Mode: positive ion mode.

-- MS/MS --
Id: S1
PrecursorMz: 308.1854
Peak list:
* [119.0473, 5]
* [123.0420, 19]
* [127.1097, 4]
* [136.0739, 73]
* [137.0785, 11]
* [147.0433, 6] C9H7O2+ (loss of C8H19NO2)
* [165.0529, 36] C9H9O3+ (loss of C8H17NO)
* [166.0542, 3]
* [182.0807, 100] C9H12NO3+ (loss of C8H14O)
* [183.0802, 5]
* [262.1855, 5]
* [263.0885, 3]
* [263.1155, 3]
* [306.2193, 6]
-> [M+H]+ of C17H25NO4; probably Tyr-C8:0, CCCCCCCC(=O)NC(Cc1ccc(O)cc1)C(=O)O or a near isomer. A better scan would help confirm this. Confidence 0.70. Observed at 193 s.
Ranked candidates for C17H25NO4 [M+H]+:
- Tyr-C8:0, CCCCCCCC(=O)NC(Cc1ccc(O)cc1)C(=O)O (0.38)
- none of these (0.62)

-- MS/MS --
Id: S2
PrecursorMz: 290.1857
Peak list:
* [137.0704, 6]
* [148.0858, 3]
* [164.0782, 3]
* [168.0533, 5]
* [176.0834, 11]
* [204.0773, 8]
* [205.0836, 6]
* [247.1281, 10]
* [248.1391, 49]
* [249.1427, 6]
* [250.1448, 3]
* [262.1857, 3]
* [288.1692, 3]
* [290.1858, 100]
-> Ion formula probably C16H24N3O2+. A better scan would help confirm this. Observed at 193 s.

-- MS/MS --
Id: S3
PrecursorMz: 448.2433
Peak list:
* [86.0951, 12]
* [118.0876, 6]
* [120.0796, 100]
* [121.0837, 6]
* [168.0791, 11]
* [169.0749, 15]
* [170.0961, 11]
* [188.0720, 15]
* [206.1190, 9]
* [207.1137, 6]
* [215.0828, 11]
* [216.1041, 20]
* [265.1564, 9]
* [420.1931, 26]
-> By mass alone: 170.0961 C12H12N+, 120.0796 C8H10N+. Often a marker: 120.0796 (phenylalanine immonium); isomers are possible. Observed at 196 s.

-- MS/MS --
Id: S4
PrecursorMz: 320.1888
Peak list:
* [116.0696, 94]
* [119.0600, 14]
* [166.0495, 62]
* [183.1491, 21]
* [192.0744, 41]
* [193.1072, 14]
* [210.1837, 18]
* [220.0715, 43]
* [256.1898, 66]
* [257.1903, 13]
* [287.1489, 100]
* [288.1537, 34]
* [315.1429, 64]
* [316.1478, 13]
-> Likely formula C15H29NO4S ([M+H]+, ion C15H30NO4S+). Observed at 196 s.

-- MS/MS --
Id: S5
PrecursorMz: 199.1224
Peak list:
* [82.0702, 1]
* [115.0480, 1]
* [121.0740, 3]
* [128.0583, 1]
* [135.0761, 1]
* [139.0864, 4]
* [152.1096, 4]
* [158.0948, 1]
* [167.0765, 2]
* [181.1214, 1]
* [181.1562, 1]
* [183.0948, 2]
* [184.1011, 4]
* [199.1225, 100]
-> The ion is C13H15N2+. A better scan would help confirm this. Observed at 196 s.

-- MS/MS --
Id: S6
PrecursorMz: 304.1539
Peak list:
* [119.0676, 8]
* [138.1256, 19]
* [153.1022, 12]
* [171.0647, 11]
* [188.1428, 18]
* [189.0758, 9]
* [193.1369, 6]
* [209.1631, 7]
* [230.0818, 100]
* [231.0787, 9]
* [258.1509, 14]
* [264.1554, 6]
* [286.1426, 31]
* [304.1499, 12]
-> Ion formula probably C17H22NO4+. Observed at 198 s.

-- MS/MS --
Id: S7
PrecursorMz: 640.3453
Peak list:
* [86.0961, 20] C5H12N+
* [120.0806, 23] C8H10N+
* [183.1491, 69] C10H19N2O+
* [192.0761, 84] C9H10N3O2+
* [211.1422, 40] C11H19N2O2+
* [220.0691, 47] C8H8N6O2+•
* [229.1531, 46] C11H21N2O3+
* [287.1492, 100] C15H19N4O2+
* [315.1439, 54] C16H19N4O3+
* [326.2065, 75]
* [327.2124, 22]
* [360.1959, 21] C13H26N7O5+
* [412.1970, 65]
* [413.2064, 23] C26H27N3O2+•
-> Likely formula C32H45N7O7 ([M+H]+, ion C32H46N7O7+). Confidence 0.76. Observed at 199 s.

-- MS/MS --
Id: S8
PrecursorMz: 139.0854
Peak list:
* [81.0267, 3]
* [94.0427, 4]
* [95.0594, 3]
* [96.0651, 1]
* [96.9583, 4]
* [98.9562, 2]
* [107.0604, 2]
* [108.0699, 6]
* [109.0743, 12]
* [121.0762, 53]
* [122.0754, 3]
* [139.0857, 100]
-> Losses from the precursor: CH2O to 109.0743. By mass alone: 95.0594 C5H7N2+. Observed at 199 s.

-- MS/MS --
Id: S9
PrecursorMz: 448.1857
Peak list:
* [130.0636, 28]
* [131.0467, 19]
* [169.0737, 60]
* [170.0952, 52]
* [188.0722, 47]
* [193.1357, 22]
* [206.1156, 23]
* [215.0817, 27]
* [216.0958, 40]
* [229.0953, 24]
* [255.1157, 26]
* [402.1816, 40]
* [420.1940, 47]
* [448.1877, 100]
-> By mass alone: 170.0952 C12H12N+. Observed at 200 s.

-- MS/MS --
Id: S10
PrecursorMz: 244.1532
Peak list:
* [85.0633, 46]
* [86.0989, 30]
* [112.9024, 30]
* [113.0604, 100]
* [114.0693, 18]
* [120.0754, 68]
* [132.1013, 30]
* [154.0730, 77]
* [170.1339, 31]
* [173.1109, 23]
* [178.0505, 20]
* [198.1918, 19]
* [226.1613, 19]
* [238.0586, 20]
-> Ion formula probably C12H22NO4+. A better scan would help confirm this. Some main peaks are unassigned, so the spectrum may be mixed. Observed at 203 s.

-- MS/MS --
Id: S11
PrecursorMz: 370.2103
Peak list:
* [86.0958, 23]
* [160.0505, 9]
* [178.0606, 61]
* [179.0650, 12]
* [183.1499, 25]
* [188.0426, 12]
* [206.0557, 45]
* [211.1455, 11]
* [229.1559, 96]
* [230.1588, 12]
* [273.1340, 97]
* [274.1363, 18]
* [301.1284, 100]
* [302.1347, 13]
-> By mass alone: 86.0958 C5H12N+. Often a marker: 86.0958 (leucine or isoleucine immonium); isomers are possible. Observed at 205 s.

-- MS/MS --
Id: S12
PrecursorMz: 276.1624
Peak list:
* [104.0517, 31] C4H10NS+ (loss of C9H16O3)
* [109.1044, 4]
* [112.0519, 4]
* [120.0571, 3]
* [127.1106, 12] C8H15O+ (loss of C5H11NO2S)
* [133.0274, 5]
* [150.0574, 100] C5H12NO2S+ (loss of C8H14O)
* [151.0604, 8]
* [160.0726, 3]
* [201.1448, 5]
* [228.1400, 13] C12H22NOS+ (loss of CH4O2)
* [228.1602, 23]
* [229.1414, 7]
* [274.2743, 22]
-> Likely Met-C8:0, CCCCCCCC(=O)NC(CCSC)C(=O)O (C13H25NO3S, [M+H]+). A better scan would help confirm this. Confidence 0.77. Observed at 206 s.
Ranked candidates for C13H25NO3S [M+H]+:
- Met-C8:0, CCCCCCCC(=O)NC(CCSC)C(=O)O (0.77)
- none of these (0.23)

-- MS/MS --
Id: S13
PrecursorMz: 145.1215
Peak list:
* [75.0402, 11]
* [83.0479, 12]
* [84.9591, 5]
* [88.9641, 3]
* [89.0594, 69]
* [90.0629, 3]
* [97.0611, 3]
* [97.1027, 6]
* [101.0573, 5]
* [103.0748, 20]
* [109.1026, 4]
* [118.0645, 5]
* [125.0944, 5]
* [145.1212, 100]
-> Losses from the precursor: C3H6 to 103.0748, C4H8 to 89.0594. By mass alone: 103.0748 C5H11O2+, 89.0594 C4H9O2+. Often a marker: 89.0594 (polyethylene glycol unit); isomers are possible. Observed at 208 s.

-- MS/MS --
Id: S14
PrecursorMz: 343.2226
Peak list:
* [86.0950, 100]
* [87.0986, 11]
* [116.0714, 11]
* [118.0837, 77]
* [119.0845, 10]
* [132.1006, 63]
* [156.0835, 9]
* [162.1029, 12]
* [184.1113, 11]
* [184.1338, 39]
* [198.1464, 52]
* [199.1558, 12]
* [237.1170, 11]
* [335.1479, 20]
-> Ion formula probably C17H31N2O5+. Observed at 208 s.

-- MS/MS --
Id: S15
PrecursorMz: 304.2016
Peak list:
* [152.0831, 5]
* [162.1022, 6] C9H12N3+ (loss of C8H14O2)
* [177.0919, 5]
* [190.0981, 8] C12H14O2+•
* [191.1046, 6]
* [192.1108, 4]
* [204.1097, 5]
* [208.1428, 4] C11H18N3O+ (loss of C6H8O)
* [218.0915, 12] C11H12N3O2+ (loss of C6H14)
* [219.1007, 5]
* [248.1389, 73] C13H18N3O2+ (loss of C4H8)
* [249.1418, 4]
* [275.1559, 6]
* [304.2010, 100] precursor
-> Ion formula probably C17H26N3O2+. Confidence 0.68. Observed at 212 s.

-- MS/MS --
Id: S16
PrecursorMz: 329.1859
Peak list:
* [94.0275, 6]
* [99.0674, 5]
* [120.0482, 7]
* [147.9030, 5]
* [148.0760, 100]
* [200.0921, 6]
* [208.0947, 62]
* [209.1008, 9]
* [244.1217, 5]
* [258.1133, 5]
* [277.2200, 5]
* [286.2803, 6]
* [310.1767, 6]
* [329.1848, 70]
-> Likely formula C19H24N2O3 ([M+H]+, ion C19H25N2O3+). Observed at 212 s.

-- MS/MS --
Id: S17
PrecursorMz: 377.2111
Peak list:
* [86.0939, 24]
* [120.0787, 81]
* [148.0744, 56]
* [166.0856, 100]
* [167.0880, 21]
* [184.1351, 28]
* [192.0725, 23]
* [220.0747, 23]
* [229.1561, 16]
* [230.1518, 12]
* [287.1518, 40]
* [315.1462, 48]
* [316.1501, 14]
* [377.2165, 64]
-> By mass alone: 166.0856 C9H12NO2+. Observed at 215 s.

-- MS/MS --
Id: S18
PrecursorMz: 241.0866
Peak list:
* [86.0947, 8]
* [123.1168, 9]
* [126.0561, 7]
* [150.0353, 6]
* [152.0600, 15]
* [153.0684, 32] C12H9+ (loss of C3H4O3)
* [179.0667, 7]
* [197.0883, 10]
* [204.9809, 6]
* [209.0591, 100] C14H9O2+ (loss of CH4O)
* [210.0645, 23]
* [210.1467, 8]
* [225.1264, 15]
* [237.0796, 7]
-> Likely formula C15H12O3 ([M+H]+, ion C15H13O3+). A better scan would help confirm this. Confidence 0.81. Observed at 216 s.
Ranked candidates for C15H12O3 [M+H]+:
- Methyl 2-benzoylbenzoate, COC(=O)c1ccccc1C(=O)c1ccccc1 (0.32)
- none of these (0.68)

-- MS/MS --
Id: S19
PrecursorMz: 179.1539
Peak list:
* [111.0491, 1]
* [121.0717, 1]
* [122.0841, 7] C7H10N2+•
* [123.0907, 18] C7H11N2+ (loss of C4H8)
* [124.0945, 2]
* [135.0901, 2] C8H11N2+ (loss of C3H8)
* [136.0982, 1]
* [137.1008, 1]
* [139.0843, 1]
* [145.0551, 1]
* [157.9690, 1]
* [164.1297, 2] C10H16N2+•
* [177.1362, 1]
* [179.1537, 100] precursor
-> Likely formula C11H18N2 ([M+H]+, ion C11H19N2+). A better scan would help confirm this. Confidence 0.83. Observed at 217 s.

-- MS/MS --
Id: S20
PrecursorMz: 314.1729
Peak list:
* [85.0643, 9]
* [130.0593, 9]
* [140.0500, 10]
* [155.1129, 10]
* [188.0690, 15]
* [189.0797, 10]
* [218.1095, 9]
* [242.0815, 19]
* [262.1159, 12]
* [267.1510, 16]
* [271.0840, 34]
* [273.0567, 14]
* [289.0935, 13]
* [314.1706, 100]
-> The ion is C17H25NNaO3+. Another ion of the same compound would help confirm this. Observed at 228 s.

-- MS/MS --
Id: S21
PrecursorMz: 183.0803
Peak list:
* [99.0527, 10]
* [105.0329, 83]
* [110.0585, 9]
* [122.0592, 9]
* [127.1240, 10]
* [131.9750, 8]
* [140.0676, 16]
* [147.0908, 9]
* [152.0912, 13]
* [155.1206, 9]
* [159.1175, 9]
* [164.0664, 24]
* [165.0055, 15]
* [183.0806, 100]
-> [M+H]+ of C13H10O; best candidate, uncertain: Benzophenone, O=C(c1ccccc1)c1ccccc1. Observed at 228 s.

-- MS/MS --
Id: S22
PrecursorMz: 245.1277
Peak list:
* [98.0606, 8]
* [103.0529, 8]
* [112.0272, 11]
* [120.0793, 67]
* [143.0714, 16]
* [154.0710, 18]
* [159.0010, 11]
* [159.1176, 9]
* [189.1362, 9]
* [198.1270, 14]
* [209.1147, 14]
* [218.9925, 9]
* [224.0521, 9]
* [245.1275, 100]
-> Ion formula probably C14H17N2O2+. Observed at 231 s.

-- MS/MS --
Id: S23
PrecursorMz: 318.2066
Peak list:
* [93.0663, 8]
* [99.1164, 4] C7H15+
* [120.0794, 96] C8H10N+ (loss of C11H18O3)
* [121.0834, 15]
* [135.1148, 8]
* [138.1354, 5]
* [153.1405, 4]
* [166.0861, 100] C9H12NO2+ (loss of C10H16O)
* [167.0460, 5]
* [167.0846, 15] C13H11+ (loss of C6H17NO3)
* [240.0550, 5]
* [256.1995, 4]
* [272.2000, 8] C18H26NO+ (loss of CH2O2)
* [291.1407, 4]
-> The ion is C19H28NO3+. A better scan would help confirm this. Confidence 0.98. Observed at 247 s.

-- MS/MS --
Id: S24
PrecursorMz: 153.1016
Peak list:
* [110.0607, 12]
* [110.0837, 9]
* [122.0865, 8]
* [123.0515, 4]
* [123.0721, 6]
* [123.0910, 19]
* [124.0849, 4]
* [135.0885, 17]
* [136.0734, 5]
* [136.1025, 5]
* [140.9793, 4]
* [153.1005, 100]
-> Ion formula probably C8H13N2O+. A better scan would help confirm this. Observed at 247 s.

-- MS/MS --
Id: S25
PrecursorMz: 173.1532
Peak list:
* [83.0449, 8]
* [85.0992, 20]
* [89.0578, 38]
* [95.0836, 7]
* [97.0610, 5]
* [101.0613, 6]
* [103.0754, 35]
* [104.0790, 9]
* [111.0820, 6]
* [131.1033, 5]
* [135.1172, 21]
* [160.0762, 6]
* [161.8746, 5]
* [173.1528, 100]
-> The ion is C10H21O2+. A better scan would help confirm this. Observed at 254 s.

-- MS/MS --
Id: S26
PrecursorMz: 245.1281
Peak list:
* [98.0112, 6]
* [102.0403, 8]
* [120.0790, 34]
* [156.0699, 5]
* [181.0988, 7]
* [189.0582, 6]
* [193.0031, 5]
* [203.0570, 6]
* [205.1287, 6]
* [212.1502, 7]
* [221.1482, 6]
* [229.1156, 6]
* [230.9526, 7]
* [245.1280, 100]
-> Likely formula C14H16N2O2 ([M+H]+, ion C14H17N2O2+). Observed at 261 s.

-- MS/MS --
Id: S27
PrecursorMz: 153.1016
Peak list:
* [94.0659, 5]
* [100.9316, 3]
* [107.0604, 3] C6H7N2+ (loss of C2H6O)
* [110.0052, 3]
* [110.0532, 6]
* [120.0683, 7] C7H8N2+•
* [121.0757, 9] C7H9N2+ (loss of CH4O)
* [123.0811, 11]
* [126.0437, 8]
* [127.0907, 7]
* [135.0906, 35] C8H11N2+ (loss of H2O)
* [136.0978, 11] C8H12N2+•
* [138.0508, 8]
* [153.1012, 100] precursor
-> Likely formula C8H12N2O ([M+H]+, ion C8H13N2O+). A better scan would help confirm this. Confidence 0.84. Observed at 278 s.
Ranked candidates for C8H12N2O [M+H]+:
- 2-[(1-methyl-2-pyridinylidene)amino]ethanol, Cn1ccccc1=NCCO (0.05)
- 2-(pyridin-2-ylmethylamino)ethanol, OCCNCc1ccccn1 (0.05)
- none of these (0.90)

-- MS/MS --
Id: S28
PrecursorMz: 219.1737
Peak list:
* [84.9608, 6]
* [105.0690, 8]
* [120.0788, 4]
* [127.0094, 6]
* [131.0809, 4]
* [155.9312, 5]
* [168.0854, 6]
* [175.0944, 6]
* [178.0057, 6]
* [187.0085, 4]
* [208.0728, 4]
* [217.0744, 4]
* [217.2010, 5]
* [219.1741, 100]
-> By mass alone: 105.0690 C8H9+. Observed at 290 s.

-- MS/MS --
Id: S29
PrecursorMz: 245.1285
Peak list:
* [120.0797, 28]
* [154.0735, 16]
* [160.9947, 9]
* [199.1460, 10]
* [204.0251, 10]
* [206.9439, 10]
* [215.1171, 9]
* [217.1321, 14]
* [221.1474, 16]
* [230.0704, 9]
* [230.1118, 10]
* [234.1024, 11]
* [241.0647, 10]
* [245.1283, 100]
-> Likely formula C14H16N2O2 ([M+H]+, ion C14H17N2O2+). Observed at 294 s.

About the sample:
Organism or sample type: Enterobacter cloacae
Mass spectrometer: maXis 4G
Study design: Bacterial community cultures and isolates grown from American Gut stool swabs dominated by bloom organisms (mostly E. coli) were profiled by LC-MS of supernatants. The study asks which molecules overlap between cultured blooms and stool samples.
Material: culture supernatant
Extract: solid-phase extraction, methanol eluate
Medium: tryptic soy broth
Title: AMG Bloom Attack
